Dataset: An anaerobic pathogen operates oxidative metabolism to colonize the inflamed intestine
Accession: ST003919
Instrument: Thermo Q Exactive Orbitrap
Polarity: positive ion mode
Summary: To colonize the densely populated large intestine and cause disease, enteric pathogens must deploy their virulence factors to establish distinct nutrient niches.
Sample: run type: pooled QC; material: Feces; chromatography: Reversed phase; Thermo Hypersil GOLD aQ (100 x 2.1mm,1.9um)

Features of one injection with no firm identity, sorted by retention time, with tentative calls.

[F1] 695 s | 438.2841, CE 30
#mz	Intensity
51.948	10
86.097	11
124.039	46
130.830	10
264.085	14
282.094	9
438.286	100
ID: Low-mass fragments fit 124.039 C6H6NO2+, 86.097 C5H12N+. Possible markers: 86.097 (leucine or isoleucine immonium). Tentative formulas, best first: C24H40NO6+ (score 0.13, explains 44%).

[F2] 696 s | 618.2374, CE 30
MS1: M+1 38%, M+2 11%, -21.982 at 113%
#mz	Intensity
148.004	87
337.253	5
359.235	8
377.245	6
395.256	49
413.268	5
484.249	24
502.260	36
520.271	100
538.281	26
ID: Tentatively 3-Sulfocholyltaurine, CC(CCC(=O)NCCS(=O)(=O)O)C1CCC2C3C(O)CC4CC(OS(=O)(=O)O)CCC4(C)C3CC(O)C12C or a related isomer (C26H45NO10S2, [M+Na]+).
Candidates for C26H45NO10S2 [M+Na]+, with the chance of each: 0.14 3-Sulfocholyltaurine, CC(CCC(=O)NCCS(=O)(=O)O)C1CCC2C3C(O)CC4CC(OS(=O)(=O)O)CCC4(C)C3CC(O)C12C; 0.09 CC(CCC(=O)NCCS(=O)(=O)O)C1CCC2C3C(OS(=O)(=O)O)CC4CC(O)CCC4(C)C3CC(O)C12C; 0.07 CC(CCC(=O)NCCS(=O)(=O)O)C1CCC2C3C(OS(=O)(=O)O)C(O)C4CC(O)CCC4(C)C3CCC12C; 0.70 not listed
Annotated peaks: m/z 413.268 C24H38NaO4+; m/z 484.249 C25H40O7S+•; m/z 502.260 C25H42O8S+•; m/z 520.271 C26H43NNaO6S+ (loss of H2O4S); m/z 538.281 C26H45NNaO7S+ (loss of SO3)

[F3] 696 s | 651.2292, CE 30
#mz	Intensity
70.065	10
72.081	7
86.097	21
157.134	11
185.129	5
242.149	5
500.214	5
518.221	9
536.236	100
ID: Low-mass fragments fit 157.134 C8H17N2O+, 86.097 C5H12N+, 72.081 C4H10N+, 70.065 C4H8N+. Possible markers: 86.097 (leucine or isoleucine immonium). The spectrum may be mixed.
